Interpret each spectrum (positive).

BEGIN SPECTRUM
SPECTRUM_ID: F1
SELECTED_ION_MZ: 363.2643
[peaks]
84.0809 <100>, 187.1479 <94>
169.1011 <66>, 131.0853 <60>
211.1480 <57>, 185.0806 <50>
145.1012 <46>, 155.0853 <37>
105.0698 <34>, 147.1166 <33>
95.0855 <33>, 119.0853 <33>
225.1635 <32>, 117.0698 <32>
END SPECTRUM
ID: Ion formula C21H35N2O3+; adduct and structure open. This scan alone may not settle the call. RT 287 s.
Peaks:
84.0809 = C5H10N+
95.0855 = C7H11+
105.0698 = C8H9+
117.0698 = C9H9+
119.0853 = C9H11+
131.0853 = C10H11+
145.1012 = C11H13+
147.1166 = C11H15+
155.0853 = C12H11+
169.1011 = C13H13+
187.1479 = C14H19+

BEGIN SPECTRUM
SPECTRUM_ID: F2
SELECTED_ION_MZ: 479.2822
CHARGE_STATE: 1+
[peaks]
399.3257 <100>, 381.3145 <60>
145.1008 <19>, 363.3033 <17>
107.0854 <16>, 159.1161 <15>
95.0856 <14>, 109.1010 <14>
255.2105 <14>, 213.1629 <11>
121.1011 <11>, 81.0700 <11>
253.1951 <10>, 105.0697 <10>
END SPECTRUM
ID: Ion C27H43O5S+, likely [M+H-2H2O]+ of C27H46O7S; structure open. Class: Steroids and steroid derivatives. RT 282 s.
Peaks:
81.0700 = C6H9+
95.0856 = C7H11+
105.0697 = C8H9+
107.0854 = C8H11+
109.1010 = C8H13+
121.1011 = C9H13+
145.1008 = C11H13+
159.1161 = C12H15+
213.1629 = C16H21+
253.1951 = C19H25+
255.2105 = C19H27+
381.3145 = C27H41O+
399.3257 = C27H43O2+

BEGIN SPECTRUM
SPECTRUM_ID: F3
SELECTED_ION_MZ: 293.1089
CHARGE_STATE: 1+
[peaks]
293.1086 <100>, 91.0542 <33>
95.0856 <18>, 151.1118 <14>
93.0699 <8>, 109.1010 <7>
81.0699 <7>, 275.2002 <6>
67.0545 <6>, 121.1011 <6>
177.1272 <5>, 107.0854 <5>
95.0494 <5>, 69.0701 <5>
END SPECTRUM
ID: Small ions: 109.1010 C8H13+, 107.0854 C8H11+, 93.0699 C7H9+, 91.0542 C7H7+, 81.0699 C6H9+, 69.0701 C5H9+, 67.0545 C5H7+. Commonly read as 91.0542 (benzyl or tropylium), though other structures fit. RT 294 s.

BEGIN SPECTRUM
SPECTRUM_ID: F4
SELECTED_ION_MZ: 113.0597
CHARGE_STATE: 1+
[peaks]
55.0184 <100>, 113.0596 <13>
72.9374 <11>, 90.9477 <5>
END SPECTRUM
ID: Ion C6H9O2+, likely [M+H]+ of C6H8O2; structure open. This scan alone may not settle the call. RT 287 s.
Candidates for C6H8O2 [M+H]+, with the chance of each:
2-(Methoxymethyl)furan, COCc1ccco1, p=0.15
4-methoxy-4H-pyran, COC1C=COC=C1, p=0.04
3-methoxy-2-methylfuran, COc1ccoc1C, p=0.03
other, p=0.78
Peaks:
55.0184 = C3H3O+
113.0596 = precursor

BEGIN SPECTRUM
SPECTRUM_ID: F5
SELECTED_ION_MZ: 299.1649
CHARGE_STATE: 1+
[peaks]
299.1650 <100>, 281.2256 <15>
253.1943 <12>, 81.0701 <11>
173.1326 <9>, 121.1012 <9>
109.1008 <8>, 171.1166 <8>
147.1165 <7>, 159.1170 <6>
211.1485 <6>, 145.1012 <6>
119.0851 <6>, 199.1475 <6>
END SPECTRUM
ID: Ion formula C19H23O3+; adduct and structure open. This scan alone may not settle the call. RT 286 s.
Candidates, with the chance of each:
androsta-1,4-diene-3,11,17-trione, CC12C=CC(=O)C=C1CCC1C2C(=O)CC2(C)C(=O)CCC12 as [M+H]+, p=0.15
CC12CCC3C(C=CC4=CC(=O)C=CC43C)C1CCC(=O)O2 as [M+H]+, p=0.12
CC12CCC3(O)C(CCC4=CC(=O)C=CC43C)C1CCC(=O)O2 as [M+H-H2O]+, p=0.05
CC12CCC3C(C=CC4=CC(=O)C=CC43C)C1CC(=O)OC2 as [M+H]+, p=0.04
CC12CCC3C(CCC4=CC(=O)C=CC43C)C1C(O)CC(=O)O2 as [M+H-H2O]+, p=0.04
other, p=0.60
Peaks:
81.0701 = C6H9+
109.1008 = C8H13+
119.0851 = C9H11+
121.1012 = C9H13+
145.1012 = C11H13+
147.1165 = C11H15+
159.1170 = C12H15+
171.1166 = C13H15+
173.1326 = C13H17+
199.1475 = C15H19+
211.1485 = C16H19+
299.1650 = precursor

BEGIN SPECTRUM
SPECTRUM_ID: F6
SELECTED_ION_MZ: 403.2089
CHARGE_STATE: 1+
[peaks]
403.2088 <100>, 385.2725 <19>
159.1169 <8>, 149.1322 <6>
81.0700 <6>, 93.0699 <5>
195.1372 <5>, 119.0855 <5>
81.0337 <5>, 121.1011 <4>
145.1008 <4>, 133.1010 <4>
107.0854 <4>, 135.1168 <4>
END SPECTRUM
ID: Ion formula probably C21H32NaO6+. RT 283 s.
Peaks:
81.0337 = C5H5O+
81.0700 = C6H9+
93.0699 = C7H9+
107.0854 = C8H11+
119.0855 = C9H11+
121.1011 = C9H13+
133.1010 = C10H13+
135.1168 = C10H15+
145.1008 = C11H13+
149.1322 = C11H17+
159.1169 = C12H15+
195.1372 = C12H19O2+
403.2088 = precursor

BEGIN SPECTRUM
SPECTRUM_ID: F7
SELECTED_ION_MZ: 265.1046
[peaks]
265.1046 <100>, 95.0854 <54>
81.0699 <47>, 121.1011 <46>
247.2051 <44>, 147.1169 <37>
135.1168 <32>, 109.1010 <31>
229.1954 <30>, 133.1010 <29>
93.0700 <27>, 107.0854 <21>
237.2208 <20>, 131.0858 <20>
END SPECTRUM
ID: Ion formula probably C12H18NaO5+. RT 284 s.
Peaks:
81.0699 = C6H9+
93.0700 = C7H9+
95.0854 = C7H11+
107.0854 = C8H11+
109.1010 = C8H13+
121.1011 = C9H13+
131.0858 = C10H11+
133.1010 = C10H13+
135.1168 = C10H15+
147.1169 = C11H15+
265.1046 = precursor

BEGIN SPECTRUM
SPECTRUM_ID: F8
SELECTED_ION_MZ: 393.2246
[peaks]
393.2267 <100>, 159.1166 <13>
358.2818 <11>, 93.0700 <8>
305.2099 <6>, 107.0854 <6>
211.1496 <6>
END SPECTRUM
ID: Ion formula probably C20H34NaO6+. RT 291 s.
Candidates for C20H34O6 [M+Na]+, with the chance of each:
CC1CCC2C(C)(CO)C(O)CCC2(C)C12CCC(CO)(CC(=O)O)O2, p=0.30
CC1CCC2C(C)(CO)C(O)CCC2(C)C12CC(CO)(CC(=O)O)CO2, p=0.05
other, p=0.65
Peaks:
93.0700 = C7H9+
107.0854 = C8H11+
159.1166 = C12H15+
393.2267 = precursor

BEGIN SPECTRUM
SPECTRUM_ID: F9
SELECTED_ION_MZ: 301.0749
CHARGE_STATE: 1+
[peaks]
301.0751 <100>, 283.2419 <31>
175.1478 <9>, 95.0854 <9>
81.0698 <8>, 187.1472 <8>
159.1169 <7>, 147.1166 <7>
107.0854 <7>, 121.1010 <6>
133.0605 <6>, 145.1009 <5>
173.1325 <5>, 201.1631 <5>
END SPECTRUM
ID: Ion formula probably C18H15NaOP+. Another ion of the same compound would help confirm this. RT 290 s.

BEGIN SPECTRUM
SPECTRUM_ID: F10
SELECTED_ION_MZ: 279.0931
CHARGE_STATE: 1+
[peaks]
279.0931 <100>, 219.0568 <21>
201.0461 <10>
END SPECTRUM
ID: Ion formula C18H16OP+; adduct and structure open. RT 290 s.

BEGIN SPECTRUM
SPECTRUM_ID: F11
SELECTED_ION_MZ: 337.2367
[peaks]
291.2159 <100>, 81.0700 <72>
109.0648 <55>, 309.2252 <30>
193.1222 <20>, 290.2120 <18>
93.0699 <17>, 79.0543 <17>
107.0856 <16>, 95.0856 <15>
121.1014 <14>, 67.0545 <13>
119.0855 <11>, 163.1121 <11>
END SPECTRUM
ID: Ion formula probably C20H33O4+. RT 292 s.
Peaks:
67.0545 = C5H7+
79.0543 = C6H7+
81.0700 = C6H9+
93.0699 = C7H9+
95.0856 = C7H11+
107.0856 = C8H11+
109.0648 = C7H9O+
119.0855 = C9H11+
121.1014 = C9H13+
163.1121 = C11H15O+
193.1222 = C12H17O2+

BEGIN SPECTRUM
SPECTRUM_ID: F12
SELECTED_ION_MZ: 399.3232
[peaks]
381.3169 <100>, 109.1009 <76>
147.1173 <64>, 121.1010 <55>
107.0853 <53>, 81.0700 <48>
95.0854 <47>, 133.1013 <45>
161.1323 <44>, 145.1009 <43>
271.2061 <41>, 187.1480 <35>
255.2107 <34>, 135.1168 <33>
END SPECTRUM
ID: Ion formula probably C22H43N2O4+. This scan alone may not settle the call. RT 288 s.
Peaks:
81.0700 = C6H9+
95.0854 = C7H11+
107.0853 = C8H11+
109.1009 = C8H13+
121.1010 = C9H13+
133.1013 = C10H13+
135.1168 = C10H15+
145.1009 = C11H13+
147.1173 = C11H15+
161.1323 = C12H17+
187.1480 = C14H19+
255.2107 = C19H27+
271.2061 = C19H27O+

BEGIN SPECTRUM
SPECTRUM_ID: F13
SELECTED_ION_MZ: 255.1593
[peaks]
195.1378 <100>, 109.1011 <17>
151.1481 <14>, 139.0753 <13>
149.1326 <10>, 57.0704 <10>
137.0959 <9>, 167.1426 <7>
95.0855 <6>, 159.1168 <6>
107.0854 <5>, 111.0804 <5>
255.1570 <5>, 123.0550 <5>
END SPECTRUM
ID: Ion C14H23O4+, likely [M+H]+ of C14H22O4; structure open. RT 288 s.
Peaks:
57.0704 = C4H9+
95.0855 = C7H11+
107.0854 = C8H11+
109.1011 = C8H13+
111.0804 = C7H11O+
137.0959 = C9H13O+
139.0753 = C8H11O2+
149.1326 = C11H17+
151.1481 = C11H19+
159.1168 = C12H15+
167.1426 = C11H19O+
195.1378 = C12H19O2+
255.1570 = precursor

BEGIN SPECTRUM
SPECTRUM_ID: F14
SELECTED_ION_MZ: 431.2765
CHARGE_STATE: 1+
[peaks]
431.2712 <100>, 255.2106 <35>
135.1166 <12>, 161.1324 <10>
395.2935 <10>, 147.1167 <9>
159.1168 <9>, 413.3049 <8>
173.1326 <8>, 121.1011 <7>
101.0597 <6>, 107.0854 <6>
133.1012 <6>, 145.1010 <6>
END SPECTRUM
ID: Tentative formulas, best first: C24H40NaO5+ (85% of fragment height). Small ions: 173.1326 C13H17+, 161.1324 C12H17+, 159.1168 C12H15+, 147.1167 C11H15+, 145.1010 C11H13+, 135.1166 C10H15+, 133.1012 C10H13+, 121.1011 C9H13+, 107.0854 C8H11+, 101.0597 C5H9O2+. RT 284 s.

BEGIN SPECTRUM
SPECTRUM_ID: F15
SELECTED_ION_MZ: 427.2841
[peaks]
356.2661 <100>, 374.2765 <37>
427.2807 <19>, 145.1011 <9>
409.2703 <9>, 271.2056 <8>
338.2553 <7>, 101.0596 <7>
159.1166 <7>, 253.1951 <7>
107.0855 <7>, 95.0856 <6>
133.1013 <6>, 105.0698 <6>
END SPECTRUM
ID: Ion formula probably C27H39O4+. This scan alone may not settle the call. Much of the strong signal is not assigned to this ion. RT 284 s.

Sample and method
Source given for the study: environmental samples
MS platform: Q Exactive
Method: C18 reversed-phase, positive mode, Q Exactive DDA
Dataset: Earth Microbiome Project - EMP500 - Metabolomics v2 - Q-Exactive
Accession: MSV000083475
